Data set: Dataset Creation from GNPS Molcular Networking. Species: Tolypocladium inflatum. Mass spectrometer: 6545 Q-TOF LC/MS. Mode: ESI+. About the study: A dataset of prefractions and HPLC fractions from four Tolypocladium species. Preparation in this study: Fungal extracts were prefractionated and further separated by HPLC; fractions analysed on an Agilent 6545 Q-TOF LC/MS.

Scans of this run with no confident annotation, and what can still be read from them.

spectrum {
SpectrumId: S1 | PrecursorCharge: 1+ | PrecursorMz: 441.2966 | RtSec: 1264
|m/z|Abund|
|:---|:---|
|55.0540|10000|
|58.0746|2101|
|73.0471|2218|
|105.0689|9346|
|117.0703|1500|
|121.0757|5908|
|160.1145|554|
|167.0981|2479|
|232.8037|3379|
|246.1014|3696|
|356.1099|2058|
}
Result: The ion is C26H42NaO4+. Another ion of the same compound would help confirm this. Much of the strong signal is not assigned to this ion.

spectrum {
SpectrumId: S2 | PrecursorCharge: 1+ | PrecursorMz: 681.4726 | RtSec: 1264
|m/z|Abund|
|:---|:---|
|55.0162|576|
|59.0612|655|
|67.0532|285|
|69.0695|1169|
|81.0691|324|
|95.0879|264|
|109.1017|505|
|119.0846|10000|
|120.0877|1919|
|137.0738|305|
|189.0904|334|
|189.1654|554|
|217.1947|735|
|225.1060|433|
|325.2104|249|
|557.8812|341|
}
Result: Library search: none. No confident formula. Low-mass fragments fit 109.1017 C8H13+, 69.0695 C5H9+, 59.0612 C2H7N2+.

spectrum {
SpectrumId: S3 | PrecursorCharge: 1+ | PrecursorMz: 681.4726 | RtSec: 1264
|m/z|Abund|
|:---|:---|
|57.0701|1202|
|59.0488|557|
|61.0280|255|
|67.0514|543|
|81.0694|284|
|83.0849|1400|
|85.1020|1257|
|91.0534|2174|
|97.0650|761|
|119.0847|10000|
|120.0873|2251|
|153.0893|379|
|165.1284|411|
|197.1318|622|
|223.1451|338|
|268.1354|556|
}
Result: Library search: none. No confident formula. Low-mass fragments fit 97.0650 C6H9O+, 85.1020 C6H13+, 59.0488 C3H7O+, 57.0701 C4H9+.

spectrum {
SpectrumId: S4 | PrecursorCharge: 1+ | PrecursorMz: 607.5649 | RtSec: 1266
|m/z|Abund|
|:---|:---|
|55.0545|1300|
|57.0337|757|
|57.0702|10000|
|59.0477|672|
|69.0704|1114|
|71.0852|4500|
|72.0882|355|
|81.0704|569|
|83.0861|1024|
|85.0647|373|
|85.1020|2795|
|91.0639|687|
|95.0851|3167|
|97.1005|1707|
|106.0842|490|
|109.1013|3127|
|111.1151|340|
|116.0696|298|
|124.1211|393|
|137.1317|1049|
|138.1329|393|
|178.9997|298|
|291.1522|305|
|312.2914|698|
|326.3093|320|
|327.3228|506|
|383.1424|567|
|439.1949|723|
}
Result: Likely formula C39H76O5 ([M+H-H2O]+, ion C39H75O4+). Class: Glycerolipids.
Fragment ions: 55.0545 C4H7+; 57.0337 C3H5O+; 57.0702 C4H9+; 69.0704 C5H9+; 71.0852 C5H11+; 81.0704 C6H9+; 83.0861 C6H11+; 85.1020 C6H13+; 95.0851 C7H11+; 97.1005 C7H13+; 109.1013 C8H13+; 137.1317 C10H17+

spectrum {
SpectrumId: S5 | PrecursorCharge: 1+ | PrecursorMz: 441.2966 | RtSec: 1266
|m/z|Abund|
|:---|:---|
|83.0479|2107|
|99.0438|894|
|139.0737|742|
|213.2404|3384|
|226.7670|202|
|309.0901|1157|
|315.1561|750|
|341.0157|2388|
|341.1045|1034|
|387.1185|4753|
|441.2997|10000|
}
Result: The ion is C26H42NaO4+. Another ion of the same compound would help confirm this.

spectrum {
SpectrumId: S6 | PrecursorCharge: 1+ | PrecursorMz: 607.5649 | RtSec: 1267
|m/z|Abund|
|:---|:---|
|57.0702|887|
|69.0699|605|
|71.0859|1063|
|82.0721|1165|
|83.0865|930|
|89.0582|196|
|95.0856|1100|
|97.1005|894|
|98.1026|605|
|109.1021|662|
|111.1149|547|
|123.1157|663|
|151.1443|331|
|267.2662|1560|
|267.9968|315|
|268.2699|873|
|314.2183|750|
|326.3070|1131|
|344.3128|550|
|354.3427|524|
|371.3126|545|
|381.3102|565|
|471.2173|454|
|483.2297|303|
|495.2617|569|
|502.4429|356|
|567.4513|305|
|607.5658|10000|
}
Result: The ion is C39H75O4+.

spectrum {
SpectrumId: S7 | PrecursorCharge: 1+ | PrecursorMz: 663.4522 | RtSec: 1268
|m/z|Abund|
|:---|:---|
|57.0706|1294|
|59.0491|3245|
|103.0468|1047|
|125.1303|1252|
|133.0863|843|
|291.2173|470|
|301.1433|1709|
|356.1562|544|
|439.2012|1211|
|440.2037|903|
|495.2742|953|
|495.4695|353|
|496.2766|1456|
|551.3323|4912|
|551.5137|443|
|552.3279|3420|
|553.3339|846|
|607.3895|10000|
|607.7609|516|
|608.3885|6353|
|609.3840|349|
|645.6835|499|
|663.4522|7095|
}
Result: The ion is C42H64O4P+. A better scan would help confirm this.

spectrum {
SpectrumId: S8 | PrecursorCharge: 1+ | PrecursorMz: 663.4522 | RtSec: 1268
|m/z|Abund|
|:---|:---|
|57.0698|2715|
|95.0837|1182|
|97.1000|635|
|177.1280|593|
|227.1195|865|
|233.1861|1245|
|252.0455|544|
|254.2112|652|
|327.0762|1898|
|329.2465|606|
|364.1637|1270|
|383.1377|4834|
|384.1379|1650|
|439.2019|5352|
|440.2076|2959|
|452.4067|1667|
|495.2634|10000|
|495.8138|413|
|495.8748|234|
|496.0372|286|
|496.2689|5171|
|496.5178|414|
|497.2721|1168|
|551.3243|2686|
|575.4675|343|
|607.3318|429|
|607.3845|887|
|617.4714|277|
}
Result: The ion is C42H64O4P+. A better scan would help confirm this.

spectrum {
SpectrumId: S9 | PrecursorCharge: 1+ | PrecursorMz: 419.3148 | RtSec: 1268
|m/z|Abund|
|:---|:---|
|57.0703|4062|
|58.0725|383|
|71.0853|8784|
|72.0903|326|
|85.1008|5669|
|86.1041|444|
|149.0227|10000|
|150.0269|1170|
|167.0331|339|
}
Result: Likely formula C26H42O4 ([M+H]+, ion C26H43O4+). Class: Benzene and substituted derivatives. A better scan would help confirm this.
Chance of each structure for C26H42O4 [M+H]+: Diisononyl phthalate, CC(C)CCCCCCOC(=O)c1ccccc1C(=O)OCCCCCCC(C)C: 0.10; Octyl decyl phthalate, CCCCCCCCCCOC(=O)c1ccccc1C(=O)OCCCCCCCC: 0.05; CC(C)CCCCCCCCOC(=O)c1ccccc1C(=O)OCCCCC(C)C: 0.04; Dinonyl phthalate, CCCCCCCCCOC(=O)c1ccccc1C(=O)OCCCCCCCCC: 0.04; CC(C)CCCCCCCOC(=O)c1ccccc1C(=O)OCCCCCC(C)C: 0.03; something else: 0.74
Fragment ions: 57.0703 C4H9+; 71.0853 C5H11+; 85.1008 C6H13+; 149.0227 C8H5O3+

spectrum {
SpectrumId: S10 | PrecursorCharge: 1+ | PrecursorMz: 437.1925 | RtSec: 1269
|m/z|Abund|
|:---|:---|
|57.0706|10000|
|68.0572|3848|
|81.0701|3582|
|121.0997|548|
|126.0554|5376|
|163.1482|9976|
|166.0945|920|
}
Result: Best ion formula, uncertain: C24H30NaO6+. A better scan would help confirm this.
Chance of each structure for C24H30O6 [M+Na]+: Eplerenone, COC(=O)C1CC2=CC(=O)CCC2(C)C23OC2CC2(C)C(CCC24CCC(=O)O4)C13: 0.26; something else: 0.74
Fragment ions: 57.0706 C4H9+; 81.0701 C6H9+; 163.1482 C12H19+

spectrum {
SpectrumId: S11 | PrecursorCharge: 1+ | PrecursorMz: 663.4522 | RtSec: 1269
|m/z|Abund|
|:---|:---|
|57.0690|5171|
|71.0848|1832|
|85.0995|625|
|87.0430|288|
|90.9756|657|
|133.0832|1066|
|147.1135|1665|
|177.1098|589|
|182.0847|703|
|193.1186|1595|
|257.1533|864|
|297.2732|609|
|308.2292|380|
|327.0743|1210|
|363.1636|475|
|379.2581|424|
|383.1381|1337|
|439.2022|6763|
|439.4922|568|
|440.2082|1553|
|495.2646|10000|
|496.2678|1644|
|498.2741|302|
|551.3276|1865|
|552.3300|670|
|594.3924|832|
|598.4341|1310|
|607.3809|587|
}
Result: [M+H]+ of C42H63O4P; a weak lead is Tris(2,4-di-tert-butylphenyl)phosphate, CC(C)(C)c1ccc(OP(=O)(Oc2ccc(C(C)(C)C)cc2C(C)(C)C)Oc2ccc(C(C)(C)C)cc2C(C)(C)C)c(C(C)(C)C)c1 or something close to it.
Chance of each structure for C42H63O4P [M+H]+: Tris(2,4-di-tert-butylphenyl)phosphate, CC(C)(C)c1ccc(OP(=O)(Oc2ccc(C(C)(C)C)cc2C(C)(C)C)Oc2ccc(C(C)(C)C)cc2C(C)(C)C)c(C(C)(C)C)c1: 0.18; tris(2,6-ditert-butylphenyl) phosphate, CC(C)(C)c1cccc(C(C)(C)C)c1OP(=O)(Oc1c(C(C)(C)C)cccc1C(C)(C)C)Oc1c(C(C)(C)C)cccc1C(C)(C)C: 0.05; something else: 0.77
Fragment ions: 57.0690 C4H9+; 71.0848 C5H11+; 439.2022 C26H32O4P+; 495.2646 C30H40O4P+ loss of C12H24; 551.3276 C34H48O4P+ loss of C8H16

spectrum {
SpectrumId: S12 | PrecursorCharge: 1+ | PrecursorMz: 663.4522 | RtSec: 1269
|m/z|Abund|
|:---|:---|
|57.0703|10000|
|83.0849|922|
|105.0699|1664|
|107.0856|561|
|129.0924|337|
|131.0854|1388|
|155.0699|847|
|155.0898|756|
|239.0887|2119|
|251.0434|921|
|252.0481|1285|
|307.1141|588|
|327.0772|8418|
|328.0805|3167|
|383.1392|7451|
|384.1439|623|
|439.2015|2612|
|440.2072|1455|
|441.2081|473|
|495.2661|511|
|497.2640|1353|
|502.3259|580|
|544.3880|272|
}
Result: Likely formula C42H63O4P ([M+H]+, ion C42H64O4P+). A better scan would help confirm this.
Chance of each structure for C42H63O4P [M+H]+: Tris(2,4-di-tert-butylphenyl)phosphate, CC(C)(C)c1ccc(OP(=O)(Oc2ccc(C(C)(C)C)cc2C(C)(C)C)Oc2ccc(C(C)(C)C)cc2C(C)(C)C)c(C(C)(C)C)c1: 0.28; tris(2,6-ditert-butylphenyl) phosphate, CC(C)(C)c1cccc(C(C)(C)C)c1OP(=O)(Oc1c(C(C)(C)C)cccc1C(C)(C)C)Oc1c(C(C)(C)C)cccc1C(C)(C)C: 0.05; tris(2,3-ditert-butylphenyl) phosphate, CC(C)(C)c1cccc(OP(=O)(Oc2cccc(C(C)(C)C)c2C(C)(C)C)Oc2cccc(C(C)(C)C)c2C(C)(C)C)c1C(C)(C)C: 0.04; tris(2,5-ditert-butylphenyl) phosphate, CC(C)(C)c1ccc(C(C)(C)C)c(OP(=O)(Oc2cc(C(C)(C)C)ccc2C(C)(C)C)Oc2cc(C(C)(C)C)ccc2C(C)(C)C)c1: 0.03; something else: 0.60
Fragment ions: 57.0703 C4H9+; 83.0849 C6H11+; 105.0699 C8H9+; 107.0856 C8H11+; 131.0854 C10H11+; 327.0772 C18H16O4P+; 495.2661 C30H40O4P+ loss of C12H24

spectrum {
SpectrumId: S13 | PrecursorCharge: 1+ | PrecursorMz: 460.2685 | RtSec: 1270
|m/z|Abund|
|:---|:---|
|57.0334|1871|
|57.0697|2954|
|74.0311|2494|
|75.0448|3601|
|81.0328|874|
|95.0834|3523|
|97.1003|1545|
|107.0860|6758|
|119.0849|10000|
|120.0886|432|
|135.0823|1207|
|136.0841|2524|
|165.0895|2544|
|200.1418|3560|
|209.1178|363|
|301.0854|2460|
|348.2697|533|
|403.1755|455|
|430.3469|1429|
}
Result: Best ion formula, uncertain: C26H38NO6+.
Fragment ions: 57.0334 C3H5O+; 57.0697 C4H9+; 75.0448 C3H7O2+; 81.0328 C5H5O+; 107.0860 C8H11+; 119.0849 C9H11+; 348.2697 C25H34N+ loss of CH4O6

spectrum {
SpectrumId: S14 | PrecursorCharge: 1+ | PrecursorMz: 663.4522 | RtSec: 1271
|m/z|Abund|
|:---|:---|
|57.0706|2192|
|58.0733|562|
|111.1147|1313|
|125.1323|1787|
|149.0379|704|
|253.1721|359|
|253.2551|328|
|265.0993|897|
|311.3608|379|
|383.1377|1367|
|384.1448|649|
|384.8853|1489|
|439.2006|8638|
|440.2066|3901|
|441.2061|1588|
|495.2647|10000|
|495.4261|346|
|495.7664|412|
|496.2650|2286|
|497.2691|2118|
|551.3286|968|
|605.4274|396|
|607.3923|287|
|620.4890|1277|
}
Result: Likely formula C42H63O4P ([M+H]+, ion C42H64O4P+).

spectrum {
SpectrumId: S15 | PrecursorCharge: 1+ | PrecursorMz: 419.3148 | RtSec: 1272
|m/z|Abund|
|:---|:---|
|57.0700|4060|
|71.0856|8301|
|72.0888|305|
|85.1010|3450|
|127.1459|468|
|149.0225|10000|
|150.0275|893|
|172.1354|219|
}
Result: The ion is C26H43O4+. A better scan would help confirm this.
Fragment ions: 57.0700 C4H9+; 71.0856 C5H11+; 85.1010 C6H13+

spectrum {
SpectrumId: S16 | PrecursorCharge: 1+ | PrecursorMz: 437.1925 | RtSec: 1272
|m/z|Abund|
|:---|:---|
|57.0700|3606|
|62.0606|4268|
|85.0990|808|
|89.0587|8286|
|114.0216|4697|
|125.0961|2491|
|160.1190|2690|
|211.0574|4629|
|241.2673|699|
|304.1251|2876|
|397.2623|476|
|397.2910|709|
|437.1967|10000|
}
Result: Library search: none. No confident formula. Low-mass fragments fit 125.0961 C8H13O+, 62.0606 C2H8NO+, 57.0700 C4H9+.

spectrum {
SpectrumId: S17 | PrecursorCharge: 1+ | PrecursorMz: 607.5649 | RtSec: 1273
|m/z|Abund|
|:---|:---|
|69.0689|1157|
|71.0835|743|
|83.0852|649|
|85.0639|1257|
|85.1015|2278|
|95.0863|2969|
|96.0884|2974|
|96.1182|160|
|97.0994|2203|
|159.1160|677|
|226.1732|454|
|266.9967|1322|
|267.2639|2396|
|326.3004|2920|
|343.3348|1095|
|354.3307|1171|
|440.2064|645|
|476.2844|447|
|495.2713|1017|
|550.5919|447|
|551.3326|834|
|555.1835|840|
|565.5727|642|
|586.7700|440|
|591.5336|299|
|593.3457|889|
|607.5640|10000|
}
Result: Best ion formula, uncertain: C39H75O4+.

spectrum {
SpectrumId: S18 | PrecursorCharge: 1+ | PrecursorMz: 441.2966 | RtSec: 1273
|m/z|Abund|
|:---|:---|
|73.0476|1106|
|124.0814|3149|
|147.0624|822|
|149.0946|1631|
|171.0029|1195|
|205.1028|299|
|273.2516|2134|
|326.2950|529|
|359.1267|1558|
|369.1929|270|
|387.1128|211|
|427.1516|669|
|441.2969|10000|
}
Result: The ion is C26H42NaO4+. Another ion of the same compound would help confirm this.

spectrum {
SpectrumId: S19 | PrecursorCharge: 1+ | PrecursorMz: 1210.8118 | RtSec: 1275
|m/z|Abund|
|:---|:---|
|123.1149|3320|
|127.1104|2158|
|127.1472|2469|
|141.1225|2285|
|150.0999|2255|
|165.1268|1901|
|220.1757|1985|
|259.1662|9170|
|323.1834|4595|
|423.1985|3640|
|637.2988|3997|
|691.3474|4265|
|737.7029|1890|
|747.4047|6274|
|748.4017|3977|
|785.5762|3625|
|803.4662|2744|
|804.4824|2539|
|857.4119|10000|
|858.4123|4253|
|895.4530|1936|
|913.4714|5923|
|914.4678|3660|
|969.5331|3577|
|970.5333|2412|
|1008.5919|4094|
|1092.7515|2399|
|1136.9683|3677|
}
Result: Best ion formula, uncertain: C61H109N11NaO12+.
Chance of each structure for C61H109N11O12 [M+Na]+: Cyclosporin B, CC=CCC(C)C(O)C1C(=O)NC(C)C(=O)N(C)CC(=O)N(C)C(CC(C)C)C(=O)NC(C(C)C)C(=O)N(C)C(CC(C)C)C(=O)NC(C)C(=O)NC(C)C(=O)N(C)C(CC(C)C)C(=O)N(C)C(CC(C)C)C(=O)N(C)C(C(C)C)C(=O)N1C: 0.13; Cyclosporin E, CC=CCC(C)C(O)C1C(=O)NC(CC)C(=O)N(C)CC(=O)N(C)C(CC(C)C)C(=O)NC(C(C)C)C(=O)N(C)C(CC(C)C)C(=O)NC(C)C(=O)NC(C)C(=O)N(C)C(CC(C)C)C(=O)N(C)C(CC(C)C)C(=O)NC(C(C)C)C(=O)N1C: 0.05; cyclosporin A metabolite M21, CC=CCC(C)C(O)C1C(=O)NC(CC)C(=O)N(C)CC(=O)NC(CC(C)C)C(=O)NC(C(C)C)C(=O)N(C)C(CC(C)C)C(=O)NC(C)C(=O)NC(C)C(=O)N(C)C(CC(C)C)C(=O)N(C)C(CC(C)C)C(=O)N(C)C(C(C)C)C(=O)N1C: 0.04; something else: 0.78
Fragment ions: 150.0999 C6H13N3Na+; 165.1268 C11H17O+; 857.4119 C37H58N10NaO12+; 970.5333 C44H73N11NaO12+
